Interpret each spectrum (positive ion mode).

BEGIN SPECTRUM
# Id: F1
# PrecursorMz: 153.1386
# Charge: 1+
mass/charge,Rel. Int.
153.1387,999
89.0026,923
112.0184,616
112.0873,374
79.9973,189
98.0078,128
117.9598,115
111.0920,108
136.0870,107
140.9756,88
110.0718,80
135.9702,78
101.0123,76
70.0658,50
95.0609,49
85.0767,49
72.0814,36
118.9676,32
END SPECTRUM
The ion is C9H17N2+. Another ion of the same compound would help confirm this. Much of the strong signal is not assigned to this ion. RT = 935 s

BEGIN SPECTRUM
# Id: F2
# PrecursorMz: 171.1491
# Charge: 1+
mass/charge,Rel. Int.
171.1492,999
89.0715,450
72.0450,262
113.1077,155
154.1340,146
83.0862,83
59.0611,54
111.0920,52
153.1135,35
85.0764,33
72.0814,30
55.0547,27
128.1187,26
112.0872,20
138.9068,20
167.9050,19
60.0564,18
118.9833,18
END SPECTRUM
Tentatively 3-Cyclohexyl-1,1-dimethylurea, CN(C)C(=O)NC1CCCCC1 (C9H18N2O, [M+H]+). Confidence 0.67. RT = 935 s.
Candidates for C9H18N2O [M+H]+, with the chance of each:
  3-Cyclohexyl-1,1-dimethylurea, CN(C)C(=O)NC1CCCCC1, p=0.67
  not listed, p=0.33
Annotated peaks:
  55.0547 C4H7+ (C5H12N2O lost)
  59.0611 C2H7N2+ (C7H12O lost)
  72.0450 C3H6NO+ (C6H13N lost)
  72.0814 C4H10N+ (C5H9NO lost)
  83.0862 C6H11+ (C3H8N2O lost)
  85.0764 C4H9N2+ (C5H10O lost)
  89.0715 C3H9N2O+ (C6H10 lost)
  111.0920 C6H11N2+ (C3H8O lost)
  113.1077 C6H13N2+ (C3H6O lost)
  171.1492 C9H19N2O+ precursor

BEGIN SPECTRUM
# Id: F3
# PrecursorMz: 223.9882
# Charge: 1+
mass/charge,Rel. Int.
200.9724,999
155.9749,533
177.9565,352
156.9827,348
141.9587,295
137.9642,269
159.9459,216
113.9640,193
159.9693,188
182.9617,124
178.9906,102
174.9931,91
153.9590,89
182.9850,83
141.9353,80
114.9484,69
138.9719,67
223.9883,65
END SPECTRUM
Likely inorganic or metal-containing ion. Confidence 0.80. RT = 932 s

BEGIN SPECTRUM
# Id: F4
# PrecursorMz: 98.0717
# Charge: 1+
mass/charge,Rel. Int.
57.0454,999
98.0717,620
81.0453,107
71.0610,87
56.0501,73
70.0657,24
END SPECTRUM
Mass differences fit NH3 to 81.0453. Low-mass fragments fit 81.0453 C4H5N2+, 71.0610 C3H7N2+, 57.0454 C2H5N2+, 56.0501 C3H6N+. RT = 925 s

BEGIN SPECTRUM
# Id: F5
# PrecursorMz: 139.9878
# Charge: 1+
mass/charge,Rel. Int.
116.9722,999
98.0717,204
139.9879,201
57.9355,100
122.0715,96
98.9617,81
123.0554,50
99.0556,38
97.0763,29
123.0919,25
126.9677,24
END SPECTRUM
Reads as nickel adduct ion (NiC4H6N2+). Confidence 0.60. RT = 925 s

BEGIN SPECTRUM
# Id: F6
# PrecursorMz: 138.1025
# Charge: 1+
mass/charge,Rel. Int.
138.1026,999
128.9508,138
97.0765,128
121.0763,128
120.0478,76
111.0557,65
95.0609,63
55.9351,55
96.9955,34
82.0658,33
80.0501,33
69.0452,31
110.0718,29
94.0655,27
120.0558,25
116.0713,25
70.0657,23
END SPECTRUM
The ion is C7H12N3+. Confidence 1.00. RT = 925 s.
Annotated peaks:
  69.0452 C3H5N2+ (C4H7N lost)
  70.0657 C4H8N+ (C3H4N2 lost)
  80.0501 C5H6N+ (C2H6N2 lost)
  82.0658 C5H8N+ (C2H4N2 lost)
  94.0655 C6H8N+ (CH4N2 lost)
  95.0609 C5H7N2+ (C2H5N lost)
  97.0765 C5H9N2+ (C2H3N lost)
  110.0718 C5H8N3+ (C2H4 lost)
  121.0763 C7H9N2+ (NH3 lost)
  138.1026 C7H12N3+ precursor

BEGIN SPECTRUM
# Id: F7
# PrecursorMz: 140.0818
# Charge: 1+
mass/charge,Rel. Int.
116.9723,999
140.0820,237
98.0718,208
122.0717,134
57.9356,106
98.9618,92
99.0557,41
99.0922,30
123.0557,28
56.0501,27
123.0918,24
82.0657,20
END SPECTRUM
Ion C6H10N3O+, likely [M+H]+ of C6H9N3O; structure open. Much of the strong signal is not assigned to this ion. RT = 929 s

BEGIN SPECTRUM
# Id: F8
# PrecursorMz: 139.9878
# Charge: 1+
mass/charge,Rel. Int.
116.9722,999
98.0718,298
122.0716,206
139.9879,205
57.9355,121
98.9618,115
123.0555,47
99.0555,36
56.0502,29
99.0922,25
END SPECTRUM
Reads as nickel adduct ion (NiC4H6N2+). Confidence 0.60. RT = 935 s

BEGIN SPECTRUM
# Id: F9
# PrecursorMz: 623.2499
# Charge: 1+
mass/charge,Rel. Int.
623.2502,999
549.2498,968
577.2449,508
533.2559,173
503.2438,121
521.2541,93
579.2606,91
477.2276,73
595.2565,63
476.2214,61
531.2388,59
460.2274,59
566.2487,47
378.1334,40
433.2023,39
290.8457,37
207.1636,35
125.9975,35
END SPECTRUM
Tentative composition C35H35N4O7+. Confidence 0.70. RT = 930 s.
Annotated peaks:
  533.2559 C33H33N4O3+ (C2H2O4 lost)
  549.2498 C33H33N4O4+ (C2H2O3 lost)
  577.2449 C34H33N4O5+ (CH2O2 lost)
  579.2606 C34H35N4O5+ (CO2 lost)
  595.2565 C34H35N4O6+ (CO lost)
  623.2502 C35H35N4O7+ precursor

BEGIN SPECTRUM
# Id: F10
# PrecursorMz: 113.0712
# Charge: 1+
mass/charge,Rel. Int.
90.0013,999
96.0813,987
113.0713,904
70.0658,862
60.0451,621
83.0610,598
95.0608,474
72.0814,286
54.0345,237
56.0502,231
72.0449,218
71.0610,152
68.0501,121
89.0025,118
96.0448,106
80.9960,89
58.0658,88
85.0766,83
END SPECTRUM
Ion C5H9N2O+, likely [M+H]+ of C5H8N2O; structure open. Confidence 0.74. RT = 933 s.
Candidates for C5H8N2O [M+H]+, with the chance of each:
  3-(2-oxoethylamino)propanenitrile, N#CCCNCC=O, p=0.13
  2H-pyrimidin-1-ylmethanol, OCN1C=CC=NC1, p=0.09
  not listed, p=0.78
Annotated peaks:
  54.0345 C3H4N+ (C2H5NO lost)
  56.0502 C3H6N+ (C2H3NO lost)
  58.0658 C3H8N+ (C2HNO lost)
  60.0451 C2H6NO+ (C3H3N lost)
  68.0501 C4H6N+ (CH3NO lost)
  70.0658 C4H8N+ (HNCO lost)
  71.0610 C3H7N2+ (C2H2O lost)
  72.0449 C3H6NO+ (C2H3N lost)
  83.0610 C4H7N2+ (CH2O lost)
  85.0766 C4H9N2+ (CO lost)
  95.0608 C5H7N2+ (H2O lost)
  96.0448 C5H6NO+ (NH3 lost)
  113.0713 C5H9N2O+ precursor

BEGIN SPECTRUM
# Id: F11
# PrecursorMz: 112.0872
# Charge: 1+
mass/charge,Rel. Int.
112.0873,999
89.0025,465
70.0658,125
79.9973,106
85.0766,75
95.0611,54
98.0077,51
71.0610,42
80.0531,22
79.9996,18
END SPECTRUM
Ion C5H10N3+, likely [M+H]+ of C5H9N3; structure open. RT = 928 s

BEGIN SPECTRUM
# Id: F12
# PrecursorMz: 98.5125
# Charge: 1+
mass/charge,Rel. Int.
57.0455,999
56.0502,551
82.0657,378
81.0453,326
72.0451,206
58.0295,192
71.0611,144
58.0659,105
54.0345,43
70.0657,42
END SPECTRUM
Unassigned. RT = 930 s

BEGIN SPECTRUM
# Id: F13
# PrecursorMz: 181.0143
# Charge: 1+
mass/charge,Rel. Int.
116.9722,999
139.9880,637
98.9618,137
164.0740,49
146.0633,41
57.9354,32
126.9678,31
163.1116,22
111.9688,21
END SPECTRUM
Likely inorganic or metal-containing ion. Confidence 0.80. RT = 928 s

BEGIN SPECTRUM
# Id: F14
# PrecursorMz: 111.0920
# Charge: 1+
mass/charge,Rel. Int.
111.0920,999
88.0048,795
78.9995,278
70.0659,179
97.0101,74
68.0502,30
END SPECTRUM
Tentative composition C6H11N2+. This spectrum alone may not be enough to confirm it. RT = 930 s

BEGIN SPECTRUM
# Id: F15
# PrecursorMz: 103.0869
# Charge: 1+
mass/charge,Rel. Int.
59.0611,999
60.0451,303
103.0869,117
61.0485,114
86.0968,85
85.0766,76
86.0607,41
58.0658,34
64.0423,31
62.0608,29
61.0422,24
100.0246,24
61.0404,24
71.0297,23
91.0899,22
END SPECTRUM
Ion C4H11N2O+, likely [M+H]+ of C4H10N2O; structure open. Confidence 0.90. RT = 926 s.
Candidates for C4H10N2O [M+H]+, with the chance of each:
  2,5-dimethyl-1,3,4-oxadiazolidine, CC1NNC(C)O1, p=0.09
  3,5-dimethyl-1,2,4-oxadiazolidine, CC1NOC(C)N1, p=0.03
  not listed, p=0.88
Annotated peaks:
  59.0611 C2H7N2+ (C2H4O lost)
  60.0451 C2H6NO+ (C2H5N lost)
  85.0766 C4H9N2+ (H2O lost)
  86.0607 C4H8NO+ (NH3 lost)
  103.0869 C4H11N2O+ precursor

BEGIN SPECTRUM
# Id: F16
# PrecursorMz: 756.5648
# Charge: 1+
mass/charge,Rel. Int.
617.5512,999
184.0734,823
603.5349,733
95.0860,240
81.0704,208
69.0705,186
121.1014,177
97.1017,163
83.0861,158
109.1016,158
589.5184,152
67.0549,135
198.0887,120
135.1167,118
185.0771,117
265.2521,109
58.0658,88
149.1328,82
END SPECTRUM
Low-mass fragments fit 149.1328 C11H17+, 121.1014 C9H13+, 109.1016 C8H13+, 97.1017 C7H13+, 95.0860 C7H11+, 83.0861 C6H11+, 81.0704 C6H9+, 69.0705 C5H9+, 67.0549 C5H7+, 58.0658 C3H8N+. RT = 925 s

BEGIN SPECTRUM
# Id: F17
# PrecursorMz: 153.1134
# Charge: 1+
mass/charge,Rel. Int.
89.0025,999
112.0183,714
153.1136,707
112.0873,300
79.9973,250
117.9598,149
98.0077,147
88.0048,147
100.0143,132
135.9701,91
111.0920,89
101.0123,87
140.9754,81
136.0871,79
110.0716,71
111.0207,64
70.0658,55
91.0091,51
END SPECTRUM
Tentative composition C7H13N4+. Much of the strong signal is not assigned to this ion. RT = 932 s

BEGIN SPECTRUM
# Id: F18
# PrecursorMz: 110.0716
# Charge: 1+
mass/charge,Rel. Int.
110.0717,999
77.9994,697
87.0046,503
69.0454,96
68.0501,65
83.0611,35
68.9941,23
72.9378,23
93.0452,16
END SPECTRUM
Tentative composition C5H8N3+. A better scan would help confirm this. Much of the strong signal is not assigned to this ion. RT = 929 s

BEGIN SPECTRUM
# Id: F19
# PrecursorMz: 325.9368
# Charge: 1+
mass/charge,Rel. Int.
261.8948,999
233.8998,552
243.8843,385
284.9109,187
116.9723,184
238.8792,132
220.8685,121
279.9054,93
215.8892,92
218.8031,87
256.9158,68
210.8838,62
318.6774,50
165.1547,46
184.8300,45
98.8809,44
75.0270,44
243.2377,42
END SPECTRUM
Likely inorganic or metal-containing ion. Confidence 0.80. RT = 936 s

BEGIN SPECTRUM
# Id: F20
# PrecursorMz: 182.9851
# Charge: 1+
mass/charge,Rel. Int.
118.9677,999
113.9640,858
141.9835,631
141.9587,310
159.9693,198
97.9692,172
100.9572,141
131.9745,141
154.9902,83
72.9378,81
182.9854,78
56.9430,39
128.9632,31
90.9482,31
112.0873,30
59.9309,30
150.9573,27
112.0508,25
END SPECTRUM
Reads as iron adduct ion (FeC5H7N2O2+). Confidence 0.93. RT = 930 s

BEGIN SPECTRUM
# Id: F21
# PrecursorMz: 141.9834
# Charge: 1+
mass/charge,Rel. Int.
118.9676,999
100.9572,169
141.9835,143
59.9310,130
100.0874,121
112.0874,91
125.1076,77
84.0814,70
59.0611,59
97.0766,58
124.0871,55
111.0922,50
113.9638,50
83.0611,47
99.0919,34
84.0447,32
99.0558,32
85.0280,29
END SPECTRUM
Not annotated. RT = 925 s

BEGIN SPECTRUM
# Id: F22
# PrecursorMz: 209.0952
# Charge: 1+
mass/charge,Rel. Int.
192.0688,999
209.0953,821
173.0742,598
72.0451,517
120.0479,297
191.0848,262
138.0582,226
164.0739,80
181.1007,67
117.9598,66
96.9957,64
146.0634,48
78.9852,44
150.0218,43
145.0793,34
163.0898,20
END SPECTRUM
Tentative composition C7H17N2O3S+. This spectrum alone may not be enough to confirm it. Confidence 0.84. RT = 926 s.
Annotated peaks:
  72.0451 C3H6NO+ (C4H11NO2S lost)
  78.9852 CH3O2S+ (C6H14N2O lost)
  96.9957 CH5O3S+ (C6H12N2 lost)
  120.0479 C4H10NOS+ (C3H7NO2 lost)
  138.0582 C4H12NO2S+ (C3H5NO lost)
  146.0634 C6H12NOS+ (CH5NO2 lost)
  150.0218 C4H8NO3S+ (C3H9N lost)
  164.0739 C6H14NO2S+ (CH3NO lost)
  173.0742 C7H13N2OS+ (2 H2O lost)
  181.1007 C6H17N2O2S+ (CO lost)
  191.0848 C7H15N2O2S+ (H2O lost)
  192.0688 C7H14NO3S+ (NH3 lost)
  209.0953 C7H17N2O3S+ precursor

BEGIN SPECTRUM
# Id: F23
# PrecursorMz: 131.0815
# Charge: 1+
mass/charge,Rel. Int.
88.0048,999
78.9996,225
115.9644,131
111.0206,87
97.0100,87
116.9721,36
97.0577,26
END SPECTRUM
Tentative composition C5H11N2O2+. Another ion of the same compound would help confirm this. Much of the strong signal is not assigned to this ion. RT = 933 s

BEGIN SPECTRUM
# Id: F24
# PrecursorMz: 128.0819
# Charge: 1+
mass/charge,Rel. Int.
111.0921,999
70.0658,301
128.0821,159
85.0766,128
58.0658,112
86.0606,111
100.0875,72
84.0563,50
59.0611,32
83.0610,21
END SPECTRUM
Tentative composition C5H10N3O+. RT = 927 s

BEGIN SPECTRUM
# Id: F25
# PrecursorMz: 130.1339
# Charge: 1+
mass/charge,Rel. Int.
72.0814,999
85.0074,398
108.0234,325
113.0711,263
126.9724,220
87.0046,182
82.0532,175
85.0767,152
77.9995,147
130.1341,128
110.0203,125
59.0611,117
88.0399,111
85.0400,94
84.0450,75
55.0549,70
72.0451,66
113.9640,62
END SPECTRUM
Ion C6H16N3+, likely [M+H]+ of C6H15N3; structure open. RT = 926 s

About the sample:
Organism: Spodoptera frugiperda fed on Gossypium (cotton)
Mass spectrometer: Q Exactive
Preparation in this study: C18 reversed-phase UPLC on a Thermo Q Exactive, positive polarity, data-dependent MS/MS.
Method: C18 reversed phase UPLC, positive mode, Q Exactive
Material: larval midgut content
Title: Massive Cotton pos gutcontent faeces
